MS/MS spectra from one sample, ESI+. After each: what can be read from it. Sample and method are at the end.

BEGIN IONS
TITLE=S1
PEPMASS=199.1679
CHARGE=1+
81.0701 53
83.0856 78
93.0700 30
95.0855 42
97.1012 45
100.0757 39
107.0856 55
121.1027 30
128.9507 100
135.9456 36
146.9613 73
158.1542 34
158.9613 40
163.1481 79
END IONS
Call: Best ion formula, uncertain: C12H23O2+. A better scan would help confirm this. RT = 4.0 min

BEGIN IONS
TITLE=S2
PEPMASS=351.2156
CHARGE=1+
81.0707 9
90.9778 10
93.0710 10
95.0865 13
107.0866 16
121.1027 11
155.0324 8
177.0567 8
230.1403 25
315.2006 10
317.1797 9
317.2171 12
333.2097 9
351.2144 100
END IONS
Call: The ion is C20H31O5+. A better scan would help confirm this. RT = 4.0 min

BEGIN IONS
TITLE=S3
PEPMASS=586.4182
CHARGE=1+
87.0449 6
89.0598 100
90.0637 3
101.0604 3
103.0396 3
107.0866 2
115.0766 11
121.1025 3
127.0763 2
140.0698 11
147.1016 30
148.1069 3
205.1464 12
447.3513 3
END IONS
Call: Small ions: 115.0766 C6H11O2+, 89.0598 C4H9O2+, 87.0449 C4H7O2+. Possible markers: 89.0598 (polyethylene glycol unit). No confident formula. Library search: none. RT = 4.0 min

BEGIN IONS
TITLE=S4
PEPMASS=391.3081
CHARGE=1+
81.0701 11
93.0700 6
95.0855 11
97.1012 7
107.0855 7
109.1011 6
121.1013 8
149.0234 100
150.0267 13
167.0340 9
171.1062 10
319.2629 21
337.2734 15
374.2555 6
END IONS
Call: Small ions: 121.1013 C9H13+, 109.1011 C8H13+, 107.0855 C8H11+, 97.1012 C7H13+, 95.0855 C7H11+, 93.0700 C7H9+, 81.0701 C6H9+. No confident formula. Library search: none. RT = 4.1 min

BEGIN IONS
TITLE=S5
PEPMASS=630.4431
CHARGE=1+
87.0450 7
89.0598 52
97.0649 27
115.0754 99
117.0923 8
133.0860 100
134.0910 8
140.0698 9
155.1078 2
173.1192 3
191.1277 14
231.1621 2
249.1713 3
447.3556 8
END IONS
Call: Small ions: 117.0923 C6H13O2+, 89.0598 C4H9O2+, 87.0450 C4H7O2+. Possible markers: 89.0598 (polyethylene glycol unit). No confident formula. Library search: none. RT = 4.1 min

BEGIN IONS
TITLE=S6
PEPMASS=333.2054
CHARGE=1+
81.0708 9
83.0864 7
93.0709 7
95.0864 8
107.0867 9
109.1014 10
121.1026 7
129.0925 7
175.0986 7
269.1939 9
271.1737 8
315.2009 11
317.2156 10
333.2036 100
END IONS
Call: The ion is C20H29O4+. RT = 4.1 min

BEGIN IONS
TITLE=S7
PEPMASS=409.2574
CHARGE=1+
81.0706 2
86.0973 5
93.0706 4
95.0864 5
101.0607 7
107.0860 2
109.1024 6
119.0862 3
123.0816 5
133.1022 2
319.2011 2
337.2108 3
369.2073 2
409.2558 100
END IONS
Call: Small ions: 133.1022 C10H13+, 123.0816 C8H11O+, 119.0862 C9H11+, 109.1024 C8H13+, 107.0860 C8H11+, 101.0607 C5H9O2+, 95.0864 C7H11+, 93.0706 C7H9+, 86.0973 C5H12N+, 81.0706 C6H9+. Possible markers: 86.0973 (leucine or isoleucine immonium). No confident formula. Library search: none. RT = 4.1 min

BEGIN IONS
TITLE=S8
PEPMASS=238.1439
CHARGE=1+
81.0700 1
95.0858 2
103.0753 2
109.0648 4 C7H9O+
109.1012 2
119.0855 2
123.0803 1
136.1121 4
137.0962 3
178.1227 100 C11H16NO+ (C2H4O2 lost)
179.1262 14
221.1539 1
238.1438 78 C13H20NO3+ (precursor)
END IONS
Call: Ion C13H20NO3+, likely [M+H]+ of C13H19NO3; structure open. RT = 4.1 min

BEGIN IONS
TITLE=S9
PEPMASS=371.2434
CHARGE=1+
81.0708 3 C6H9+
89.0605 2 C4H9O2+
93.0707 3 C7H9+
95.0864 4 C7H11+
107.0866 4 C8H11+
109.1024 3 C8H13+
121.1025 3 C9H13+
124.0870 6
133.1026 2 C10H13+
145.1027 3
147.1183 1
329.1934 14 C17H29O6+ (C3H6 lost)
355.1955 3
371.2411 100 C20H35O6+ (precursor)
END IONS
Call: Best ion formula, uncertain: C20H35O6+. RT = 4.1 min

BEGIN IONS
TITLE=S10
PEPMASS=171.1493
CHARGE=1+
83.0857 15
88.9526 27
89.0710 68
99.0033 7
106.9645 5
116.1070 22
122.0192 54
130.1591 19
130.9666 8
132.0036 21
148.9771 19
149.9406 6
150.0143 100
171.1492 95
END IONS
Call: Best ion formula, uncertain: C9H19N2O+. May be an in-source fragment. Some main peaks are unassigned, so the spectrum may be mixed. RT = 4.1 min

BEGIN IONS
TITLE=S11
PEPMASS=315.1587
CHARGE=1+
81.0708 4
95.0864 3
121.0661 4
149.0981 4
175.1144 4
187.0754 100 C12H11O2+
188.0785 15
199.0750 8 C13H11O2+
213.0909 7 C14H13O2+
227.1434 6 C16H19O+ (C3H4O3 lost)
269.1577 10
271.1733 5
271.2094 8
315.1632 36
END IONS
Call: Tentatively CC(=O)c1ccc2c(c1)C(=O)CC1C(C)(C(=O)O)CCCC21C (C19H22O4, [M+H]+). RT = 4.1 min.
Chance of each structure for C19H22O4 [M+H]+: CC(=O)c1ccc2c(c1)C(=O)CC1C(C)(C(=O)O)CCCC21C 52% | not listed 48%

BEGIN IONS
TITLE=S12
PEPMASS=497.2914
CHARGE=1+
95.0855 16 C7H11+
97.0650 20 C6H9O+
107.0865 14 C8H11+
109.1021 7 C8H13+
115.0754 70 C6H11O2+
119.0871 11
121.1025 11 C9H13+
133.1031 12
135.0821 9
147.1187 11
159.1189 10
411.2212 12
447.3540 9
497.2871 100 C30H41O6+ (precursor)
END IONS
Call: Best ion formula, uncertain: C30H41O6+. A better scan would help confirm this. RT = 4.1 min

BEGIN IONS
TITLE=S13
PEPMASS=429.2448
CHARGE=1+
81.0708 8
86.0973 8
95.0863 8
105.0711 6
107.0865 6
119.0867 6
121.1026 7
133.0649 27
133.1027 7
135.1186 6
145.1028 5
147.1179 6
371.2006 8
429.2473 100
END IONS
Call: Small ions: 147.1179 C11H15+, 121.1026 C9H13+, 119.0867 C9H11+, 107.0865 C8H11+, 105.0711 C8H9+, 95.0863 C7H11+, 86.0973 C5H12N+, 81.0708 C6H9+. Possible markers: 86.0973 (leucine or isoleucine immonium). No confident formula. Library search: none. RT = 4.1 min

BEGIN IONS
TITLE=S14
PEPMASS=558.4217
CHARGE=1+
99.0805 4
101.0961 4
115.0754 10 C6H11O2+
117.0910 100 C6H13O2+
118.0943 7
175.1329 39 C9H19O3+
176.1362 4
233.1747 13 C12H25O4+
234.1781 2
251.1853 2
291.2158 3
309.2262 2
447.3465 5
541.3947 3
END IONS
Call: Tentatively PPG (9), CC(O)COC(C)COC(C)COC(C)COC(C)COC(C)COC(C)COC(C)COC(C)CO (C27H56O10, [M+NH4]+). Class: Organooxygen compounds. RT = 4.1 min.
Chance of each structure for C27H56O10 [M+NH4]+: PPG (9), CC(O)COC(C)COC(C)COC(C)COC(C)COC(C)COC(C)COC(C)COC(C)CO 67% | not listed 33%

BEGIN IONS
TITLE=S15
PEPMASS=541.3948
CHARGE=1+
97.0658 2
99.0805 5 C6H11O+
101.0961 4 C6H13O+
115.0754 11 C6H11O2+
117.0910 100 C6H13O2+
118.0943 7
175.1329 27 C9H19O3+
176.1364 3
233.1747 7 C12H25O4+
234.1785 1
447.3467 11
448.3506 3
END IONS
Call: Tentatively PPG (9), CC(O)COC(C)COC(C)COC(C)COC(C)COC(C)COC(C)COC(C)COC(C)CO (C27H56O10, [M+H]+). Class: Organooxygen compounds. RT = 4.1 min.
Chance of each structure for C27H56O10 [M+H]+: PPG (9), CC(O)COC(C)COC(C)COC(C)COC(C)COC(C)COC(C)COC(C)COC(C)CO 67% | not listed 33%

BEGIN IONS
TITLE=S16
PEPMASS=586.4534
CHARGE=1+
87.0448 6 C4H7O2+
89.0604 6 C4H9O2+
97.0659 16 C6H9O+
101.0605 6 C5H9O2+
103.0754 49 C5H11O2+
115.0754 58 C6H11O2+
117.0911 100 C6H13O2+
131.0702 31 C6H11O3+
140.0697 16
161.1193 11
175.1332 40 C9H19O3+
221.1924 6
233.1784 17
447.3480 20
END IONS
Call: Ion C29H64NO10+, likely [M+NH4]+ of C29H60O10; structure open. Class: Organooxygen compounds. A better scan would help confirm this. RT = 4.2 min.
Chance of each structure for C29H60O10 [M+NH4]+: CCOCC(C)OCC(C)OCC(C)OCC(C)OCC(C)OCC(C)OCC(C)OCC(C)OCC(C)O 28% | CCOC(C)COC(C)COC(C)COC(C)COC(C)COC(C)COC(C)COC(C)COC(C)CO 22% | not listed 50%

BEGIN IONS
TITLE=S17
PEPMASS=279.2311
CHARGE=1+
81.0701 95 C6H9+
83.0858 15 C6H11+
93.0699 19 C7H9+
95.0856 100 C7H11+
107.0856 15 C8H11+
109.1012 49 C8H13+
119.0857 14 C9H11+
121.1012 27 C9H13+
123.1169 23 C9H15+
133.1011 15 C10H13+
135.1169 20 C10H15+
147.1171 18 C11H15+
161.1329 17 C12H17+
261.2209 14 C18H29O+ (H2O lost)
END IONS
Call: Probably FA 18:3, C18H30O2, as [M+H]+. RT = 4.2 min

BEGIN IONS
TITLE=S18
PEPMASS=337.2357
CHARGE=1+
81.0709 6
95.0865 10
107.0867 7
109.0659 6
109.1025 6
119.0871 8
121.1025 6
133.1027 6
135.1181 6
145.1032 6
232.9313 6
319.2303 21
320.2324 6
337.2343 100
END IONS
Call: Best ion formula, uncertain: C20H33O4+. RT = 4.2 min

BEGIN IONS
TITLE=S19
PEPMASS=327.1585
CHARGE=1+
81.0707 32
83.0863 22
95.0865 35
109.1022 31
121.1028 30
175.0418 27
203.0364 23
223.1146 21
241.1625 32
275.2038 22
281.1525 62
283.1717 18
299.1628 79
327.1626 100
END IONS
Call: Losses from the precursor: CO to 299.1628, CH2O2 to 281.1525. Small ions: 109.1022 C8H13+, 95.0865 C7H11+, 83.0863 C6H11+, 81.0707 C6H9+. No confident formula. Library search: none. RT = 4.2 min

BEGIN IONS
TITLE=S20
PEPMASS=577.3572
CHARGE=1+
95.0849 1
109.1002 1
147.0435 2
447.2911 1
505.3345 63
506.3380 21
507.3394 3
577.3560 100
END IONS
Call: Best ion formula, uncertain: C27H54NaO11+. A better scan would help confirm this. RT = 4.2 min.
Chance of each structure for C27H54O11 [M+Na]+: CCCCCCCCOCCOCCOCCOCCOCCOCCOCCOCCOCCC(=O)O 32% | not listed 68%

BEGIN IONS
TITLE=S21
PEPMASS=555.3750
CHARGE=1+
85.0657 2
89.0605 2
97.0657 3
103.0754 14 C5H11O2+
115.0754 11 C6H11O2+
117.0923 11 C6H13O2+
131.0703 100 C6H11O3+
132.0739 6
175.1332 5 C9H19O3+
189.1150 2
233.1774 1
447.3471 6
END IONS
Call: Ion C27H55O11+, likely [M+H]+ of C27H54O11; structure open. RT = 4.2 min.
Chance of each structure for C27H54O11 [M+H]+: CC(O)COC(C)COC(C)COC(C)COC(C)COC(C)COC(C)COC(C)COC(C)C(=O)O (in silico) 14% | CC(O)COC(C)COC(C)COC(C)C(=O)OC(C)COC(C)COC(C)COC(C)COC(C)CO 8% | CC(O)COC(C)COC(C)COC(C)COC(C)COC(C)COC(C)COC(C)COCCC(=O)O 7% | not listed 71%

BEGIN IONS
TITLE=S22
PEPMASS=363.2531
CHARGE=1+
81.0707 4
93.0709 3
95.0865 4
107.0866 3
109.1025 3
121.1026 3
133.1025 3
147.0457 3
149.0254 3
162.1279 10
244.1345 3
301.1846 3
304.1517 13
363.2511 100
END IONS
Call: Ion C20H36NaO4+, likely [M+Na]+ of C20H36O4; structure open. RT = 4.2 min

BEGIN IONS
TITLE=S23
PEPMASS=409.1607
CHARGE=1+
81.0706 6 C6H9+
93.0704 3 C7H9+
95.0863 5 C7H11+
101.0605 3 C5H9O2+
107.0867 9 C8H11+
109.1019 3 C8H13+
123.0814 3 C8H11O+
123.1180 4 C9H15+
133.1027 6
135.0818 3 C9H11O+
171.1184 3
319.2000 3
369.2047 3
409.1608 100 C22H26NaO6+ (precursor)
END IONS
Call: Best ion formula, uncertain: C22H26NaO6+. A better scan would help confirm this. RT = 4.2 min.
Chance of each structure for C22H26O6 [M+Na]+: eudesmin, COc1ccc(C2OCC3C(c4ccc(OC)c(OC)c4)OCC23)cc1OC 14% | not listed 86%

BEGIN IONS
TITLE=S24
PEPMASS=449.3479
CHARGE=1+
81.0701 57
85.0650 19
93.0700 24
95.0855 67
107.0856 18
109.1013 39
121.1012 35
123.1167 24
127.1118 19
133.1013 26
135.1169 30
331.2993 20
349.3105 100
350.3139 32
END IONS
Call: Small ions: 135.1169 C10H15+, 133.1013 C10H13+, 123.1167 C9H15+, 121.1012 C9H13+, 109.1013 C8H13+, 107.0856 C8H11+, 95.0855 C7H11+, 93.0700 C7H9+, 81.0701 C6H9+. Ranked ion formulas (unconfirmed): C24H49O7+, score 0.31; C25H45N4O3+, score 0.10. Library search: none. RT = 4.2 min

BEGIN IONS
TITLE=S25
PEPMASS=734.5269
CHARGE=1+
87.0442 6 C4H7O2+
89.0598 100 C4H9O2+
90.0640 4
107.0713 2
117.0911 5 C6H13O2+
131.0703 5 C6H11O3+
133.0860 25 C6H13O3+
147.1034 3
177.1122 39 C8H17O4+
178.1181 4
184.0757 2
195.1252 3
235.1540 6 C11H23O5+
447.3547 3
END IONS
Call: Ion C35H76NO14+, likely [M+NH4]+ of C35H72O14; structure open. RT = 4.2 min.
Chance of each structure for C35H72O14 [M+NH4]+: CC(CO)OCC(C)OCC(C)OCC(C)OCC(C)OCC(C)OCC(C)OCC(C)OCC(C)OCCOCCOCCOCCO (in silico) 14% | CCCCCCCCCOCCOCCOCCOCCOCCOCCOCCOCCOCCOCCOCCOCCOCCO 5% | not listed 81%

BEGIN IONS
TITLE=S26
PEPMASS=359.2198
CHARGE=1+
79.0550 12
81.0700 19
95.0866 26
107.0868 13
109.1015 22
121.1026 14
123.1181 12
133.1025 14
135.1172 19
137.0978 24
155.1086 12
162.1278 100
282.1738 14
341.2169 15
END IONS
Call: Small ions: 162.1278 C11H16N+, 135.1172 C10H15+, 123.1181 C9H15+, 109.1015 C8H13+, 107.0868 C8H11+, 95.0866 C7H11+, 81.0700 C6H9+, 79.0550 C6H7+. No confident formula. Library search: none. RT = 4.3 min

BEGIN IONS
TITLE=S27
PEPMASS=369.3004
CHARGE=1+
81.0701 63 C6H9+
93.0699 44 C7H9+
95.0855 60 C7H11+
97.1012 19 C7H13+
107.0856 36 C8H11+
109.1012 39 C8H13+
121.1012 49 C9H13+
124.0870 59
127.1119 23 C8H15O+
135.1168 32 C10H15+
333.2784 93 C22H37O2+ (2 H2O lost)
334.2823 34
351.2892 100 C22H39O3+ (H2O lost)
352.2924 27
END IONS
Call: A weak lead: FA 22:2;O2, C22H40O4, [M+H]+. RT = 4.3 min

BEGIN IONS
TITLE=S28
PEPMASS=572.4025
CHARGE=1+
80.0553 5
86.0974 5
87.0450 5 C4H7O2+
89.0597 14 C4H9O2+
97.0658 6 C6H9O+
102.0686 5
103.0754 15 C5H11O2+
115.0754 32 C6H11O2+
117.0910 16 C6H13O2+
131.0703 100 C6H11O3+
132.0754 8
133.0861 12 C6H13O3+
189.1118 9 C9H17O4+
447.3457 9
END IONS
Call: Ion C27H58NO11+, likely [M+NH4]+ of C27H54O11; structure open. A better scan would help confirm this. RT = 4.3 min

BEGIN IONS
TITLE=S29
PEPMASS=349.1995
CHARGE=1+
90.9775 4
93.0698 5 C7H9+
95.0856 5 C7H11+
107.0855 6 C8H11+
109.1024 4 C8H13+
135.0821 4
147.1187 4
159.1192 4
175.1118 13 C12H15O+
225.1675 4
227.1435 5 C16H19O+
287.2002 5 C19H27O2+ (CH2O3 lost)
333.2114 3
349.1989 100 C20H29O5+ (precursor)
END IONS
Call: Ion C20H29O5+, likely [M+H]+ of C20H28O5; structure open. RT = 4.3 min

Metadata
Source: Zea mays
MS platform: Q-Exactive
Preparation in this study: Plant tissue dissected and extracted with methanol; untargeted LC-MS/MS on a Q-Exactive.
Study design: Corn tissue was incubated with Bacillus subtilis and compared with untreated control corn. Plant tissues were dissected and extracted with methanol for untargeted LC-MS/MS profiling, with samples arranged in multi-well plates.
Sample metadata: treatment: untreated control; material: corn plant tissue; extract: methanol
Study: Corn-Bacillus Interaction V
MassIVE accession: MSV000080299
